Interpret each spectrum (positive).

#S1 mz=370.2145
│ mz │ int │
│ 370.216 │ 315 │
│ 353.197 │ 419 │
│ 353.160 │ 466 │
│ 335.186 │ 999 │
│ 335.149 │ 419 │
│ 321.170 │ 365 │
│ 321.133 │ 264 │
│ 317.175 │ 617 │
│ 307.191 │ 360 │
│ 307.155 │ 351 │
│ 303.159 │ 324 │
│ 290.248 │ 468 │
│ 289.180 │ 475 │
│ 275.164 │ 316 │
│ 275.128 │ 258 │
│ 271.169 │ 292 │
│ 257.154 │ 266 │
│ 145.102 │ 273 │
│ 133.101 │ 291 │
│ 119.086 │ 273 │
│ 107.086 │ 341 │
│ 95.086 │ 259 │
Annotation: Losses from the precursor: HPO3 to 290.248. Fragments with one fitting formula: 145.102 C11H13+, 133.101 C10H13+, 119.086 C9H11+, 107.086 C8H11+, 95.086 C7H11+. It comes off at 7.6 min.

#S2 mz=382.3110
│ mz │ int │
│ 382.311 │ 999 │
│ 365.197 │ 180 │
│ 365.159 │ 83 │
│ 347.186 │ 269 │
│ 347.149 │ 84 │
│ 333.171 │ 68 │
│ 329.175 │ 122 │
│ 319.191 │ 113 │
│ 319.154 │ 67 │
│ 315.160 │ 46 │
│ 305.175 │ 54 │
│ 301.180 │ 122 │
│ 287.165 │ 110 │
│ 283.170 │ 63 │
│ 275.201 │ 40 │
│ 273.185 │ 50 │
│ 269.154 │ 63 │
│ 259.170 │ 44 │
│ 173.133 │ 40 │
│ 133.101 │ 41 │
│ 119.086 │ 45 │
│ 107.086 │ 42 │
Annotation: Fragments with one fitting formula: 173.133 C13H17+, 133.101 C10H13+, 119.086 C9H11+, 107.086 C8H11+. It comes off at 7.8 min.

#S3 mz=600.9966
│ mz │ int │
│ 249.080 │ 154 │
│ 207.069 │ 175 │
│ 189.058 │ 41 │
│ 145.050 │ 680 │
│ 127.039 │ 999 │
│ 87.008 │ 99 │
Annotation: Fragments with one fitting formula: 145.050 C6H9O4+, 127.039 C6H7O3+, 87.008 C3H3O3+. It comes off at 7.9 min.

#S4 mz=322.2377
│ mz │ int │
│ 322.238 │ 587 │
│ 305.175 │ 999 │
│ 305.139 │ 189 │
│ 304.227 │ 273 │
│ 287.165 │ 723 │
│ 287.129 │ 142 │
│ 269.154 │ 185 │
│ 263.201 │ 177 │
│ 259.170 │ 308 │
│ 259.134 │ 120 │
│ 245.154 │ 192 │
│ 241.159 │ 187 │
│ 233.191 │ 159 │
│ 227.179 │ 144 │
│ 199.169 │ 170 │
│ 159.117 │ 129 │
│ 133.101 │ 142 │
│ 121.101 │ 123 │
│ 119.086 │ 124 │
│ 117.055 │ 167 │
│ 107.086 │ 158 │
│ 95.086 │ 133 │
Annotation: Losses from the precursor: H2O to 304.227. Assigned ions: 304.227 C19H30NO2+, 263.201 C17H27O2+, 259.170 C17H23O2+, 245.154 C16H21O2+, 241.159 C17H21O+, 199.169 C12H23O2+. Composition C19H32NO3+; not identified further. It comes off at 7.9 min.

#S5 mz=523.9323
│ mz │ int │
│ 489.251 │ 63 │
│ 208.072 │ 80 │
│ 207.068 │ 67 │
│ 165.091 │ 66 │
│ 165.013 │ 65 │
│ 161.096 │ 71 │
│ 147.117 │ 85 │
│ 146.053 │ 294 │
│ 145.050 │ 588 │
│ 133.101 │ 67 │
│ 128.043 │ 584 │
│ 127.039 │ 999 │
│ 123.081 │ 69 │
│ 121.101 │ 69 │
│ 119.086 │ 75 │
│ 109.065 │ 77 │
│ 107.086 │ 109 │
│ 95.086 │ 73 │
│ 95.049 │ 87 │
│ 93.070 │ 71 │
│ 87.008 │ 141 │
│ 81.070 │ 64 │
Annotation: Fragments with one fitting formula: 145.050 C6H9O4+, 127.039 C6H7O3+, 107.086 C8H11+, 95.049 C6H7O+, 87.008 C3H3O3+. It comes off at 8.0 min.

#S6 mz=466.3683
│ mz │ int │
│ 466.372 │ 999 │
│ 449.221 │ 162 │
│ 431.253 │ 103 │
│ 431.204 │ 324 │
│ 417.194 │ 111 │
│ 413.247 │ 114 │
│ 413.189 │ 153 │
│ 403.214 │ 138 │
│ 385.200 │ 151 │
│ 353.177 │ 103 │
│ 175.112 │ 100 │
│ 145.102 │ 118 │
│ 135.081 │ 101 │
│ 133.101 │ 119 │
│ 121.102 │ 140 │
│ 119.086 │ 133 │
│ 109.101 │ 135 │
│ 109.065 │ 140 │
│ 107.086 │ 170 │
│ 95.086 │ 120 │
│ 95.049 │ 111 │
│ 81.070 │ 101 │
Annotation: Fragments with one fitting formula: 121.102 C9H13+, 119.086 C9H11+, 109.101 C8H13+, 109.065 C7H9O+, 107.086 C8H11+. It comes off at 8.0 min.

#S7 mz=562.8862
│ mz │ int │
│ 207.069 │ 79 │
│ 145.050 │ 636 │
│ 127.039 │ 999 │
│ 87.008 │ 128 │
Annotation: Fragments with one fitting formula: 145.050 C6H9O4+, 127.039 C6H7O3+, 87.008 C3H3O3+. It comes off at 8.0 min.

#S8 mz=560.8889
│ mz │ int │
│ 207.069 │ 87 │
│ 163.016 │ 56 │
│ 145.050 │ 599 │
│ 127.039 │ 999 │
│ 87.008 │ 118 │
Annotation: Fragments with one fitting formula: 145.050 C6H9O4+, 127.039 C6H7O3+, 87.008 C3H3O3+. It comes off at 8.0 min.

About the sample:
Source given for the study: Ocean Environmental Samples
Acquired on: Q Exactive
Study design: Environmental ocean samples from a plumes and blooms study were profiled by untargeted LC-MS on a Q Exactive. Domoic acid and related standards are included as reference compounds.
Method: Q Exactive LC-MS
Project: 220420 PlumesBlooms EnvMetabOrbi
